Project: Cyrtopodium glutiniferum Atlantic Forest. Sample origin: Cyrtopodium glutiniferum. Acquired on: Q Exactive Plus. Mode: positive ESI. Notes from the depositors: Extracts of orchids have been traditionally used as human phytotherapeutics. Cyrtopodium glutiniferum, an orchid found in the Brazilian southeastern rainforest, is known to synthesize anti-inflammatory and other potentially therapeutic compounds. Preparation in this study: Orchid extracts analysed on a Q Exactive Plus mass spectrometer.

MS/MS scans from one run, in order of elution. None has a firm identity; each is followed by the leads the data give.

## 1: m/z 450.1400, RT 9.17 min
strong (>30%): 270.0768 [C15H12NO4+]
medium (5-30%): 227.0583 242.0815 [C14H12NO3+] 271.0800 272.0924 [C15H14NO4+] 288.0875 [C15H14NO5+] 450.1400 [C21H24NO10+ precursor]
weak (<5%): 95.0499 [C6H7O+] 235.1695 241.0740
Interpretation: Ion C21H24NO10+, likely [M+H]+ of C21H23NO10; structure open. Confidence 0.84.

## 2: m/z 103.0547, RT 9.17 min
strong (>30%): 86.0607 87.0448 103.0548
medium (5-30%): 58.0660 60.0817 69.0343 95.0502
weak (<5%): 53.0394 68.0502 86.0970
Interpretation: Composition C8H7+; not identified further. Possibly formed in the source. Some main peaks are unassigned, so the spectrum may be mixed.

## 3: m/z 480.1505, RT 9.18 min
strong (>30%): 93.0706 [C7H9+] 133.1018 [C10H13+] 219.1750 237.1857 238.0715 [C11H12NO5+]
medium (5-30%): 81.0706 [C6H9+] 95.0862 [C7H11+] 97.0292 [C5H5O2+] 119.0860 [C9H11+] 201.1645 [C15H21+]
Interpretation: Composition C22H26NO11+; not identified further. A better scan would help confirm this. Confidence 0.92.

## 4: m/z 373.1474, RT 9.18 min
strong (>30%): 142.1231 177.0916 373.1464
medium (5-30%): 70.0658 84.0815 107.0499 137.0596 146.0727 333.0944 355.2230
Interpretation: Low-mass fragments fit 142.1231 C8H16NO+, 107.0499 C7H7O+, 84.0815 C5H10N+, 70.0658 C4H8N+.

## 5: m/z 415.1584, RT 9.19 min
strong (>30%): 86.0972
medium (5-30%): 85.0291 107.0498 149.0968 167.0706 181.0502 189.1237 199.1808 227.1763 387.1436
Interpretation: Low-mass fragments fit 149.0968 C10H13O+, 107.0498 C7H7O+, 86.0972 C5H12N+, 85.0291 C4H5O2+.

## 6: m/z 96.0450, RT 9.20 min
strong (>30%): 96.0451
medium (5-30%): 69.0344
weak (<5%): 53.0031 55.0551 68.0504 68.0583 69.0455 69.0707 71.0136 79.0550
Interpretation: Losses from the precursor: HCN to 69.0344, CO to 68.0504.

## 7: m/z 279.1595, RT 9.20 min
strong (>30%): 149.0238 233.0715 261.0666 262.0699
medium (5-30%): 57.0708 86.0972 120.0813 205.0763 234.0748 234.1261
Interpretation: Low-mass fragments fit 149.0238 C8H5O3+, 120.0813 C8H10N+, 86.0972 C5H12N+.

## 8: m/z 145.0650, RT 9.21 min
strong (>30%): 117.0704 [C9H9+] 145.0651 [C10H9O+ precursor]
medium (5-30%): 103.0548 [C8H7+] 118.0736
weak (<5%): 81.0342 [C5H5O+] 85.0291 100.0766 110.0607 115.0545 [C9H7+] 128.0710
Interpretation: Ion C10H9O+, likely [M+H]+ of C10H8O; structure open. Confidence 0.83.
Chance of each structure for C10H8O [M+H]+: O=C1CC2c3ccccc3C12 (in silico) 8%; tricyclo[5.2.1.02,6]deca-1,6,8-trien-3-one, O=C1CCC2=C3C=CC(=C12)C3 5%; Naphthalene 1,2-oxide, C1=CC2OC2c2ccccc21 5%; something else 82%

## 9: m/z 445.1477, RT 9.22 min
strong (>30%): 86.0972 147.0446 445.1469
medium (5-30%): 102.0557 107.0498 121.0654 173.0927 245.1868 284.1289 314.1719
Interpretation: Low-mass fragments fit 173.0927 C7H13N2O3+, 121.0654 C8H9O+, 107.0498 C7H7O+, 102.0557 C4H8NO2+, 86.0972 C5H12N+. Ranked ion formulas (unconfirmed): C19H21N6O7+ (score 0.14, explains 90%).

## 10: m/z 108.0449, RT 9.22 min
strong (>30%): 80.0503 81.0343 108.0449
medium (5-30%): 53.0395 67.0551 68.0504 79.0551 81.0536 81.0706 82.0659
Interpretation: Losses from the precursor: HCN to 81.0343, CO to 80.0503. Ranked ion formulas (unconfirmed): C6H6NO+ (score 0.63, explains 46%). Assuming C6H6NO+: fragments: 81.0343 C5H5O+, 80.0503 C5H6N+, 53.0395 C4H5+.

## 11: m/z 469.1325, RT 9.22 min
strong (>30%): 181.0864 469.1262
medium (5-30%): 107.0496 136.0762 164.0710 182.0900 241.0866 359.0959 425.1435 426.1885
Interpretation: Losses from the precursor: CO2 to 425.1435. Low-mass fragments fit 136.0762 C8H10NO+, 107.0496 C7H7O+.

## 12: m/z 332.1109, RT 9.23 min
strong (>30%): 126.0531 [C4H9NNaO2+] 332.1113 [C15H19NNaO6+ precursor]
medium (5-30%): 97.0291 [C5H5O2+] 109.0270 [C4H6NaO2+]
weak (<5%): 85.0292 [C4H5O2+] 93.0707 [C7H9+] 135.1176 [C10H15+] 137.0605 [C8H9O2+] 167.0708 [C9H11O3+] 314.1632
Interpretation: Tentative composition C15H19NNaO6+. Confidence 0.65.

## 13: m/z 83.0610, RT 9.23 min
strong (>30%): 56.0504 [C3H6N+] 83.0611 [C4H7N2+ precursor]
medium (5-30%): 55.0552
weak (<5%): 53.0030 53.0394 55.0188 67.0550
Interpretation: Tentative composition C4H7N2+. Confidence 0.83.
Chance of each structure for C4H6N2 [M+H]+: Fomepizole, Cc1cn[nH]c1 9%; 4-methylimidazole, Cc1cnc[nH]1 7%; 1-Methylimidazole, Cn1ccnc1 5%; 2-Methylimidazole, Cc1ncc[nH]1 4%; something else 75%

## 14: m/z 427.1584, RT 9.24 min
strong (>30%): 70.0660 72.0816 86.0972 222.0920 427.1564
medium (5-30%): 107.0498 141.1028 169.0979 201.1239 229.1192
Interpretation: Low-mass fragments fit 169.0979 C8H13N2O2+, 141.1028 C7H13N2O+, 107.0498 C7H7O+, 86.0972 C5H12N+, 72.0816 C4H10N+, 70.0660 C4H8N+. Ranked ion formulas (unconfirmed): C16H23N6O8+ (score 0.12, explains 96%).

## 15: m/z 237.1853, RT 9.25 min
strong (>30%): 69.0707 [C5H9+] 79.0550 [C6H7+] 81.0706 [C6H9+] 93.0706 [C7H9+] 107.0861 [C8H11+] 117.0704 [C9H9+] 131.0860 173.1331 [C13H17+] 201.1280 219.1385
Interpretation: Ion C15H25O2+, likely [M+H]+ of C15H24O2; structure open. Confidence 0.89.
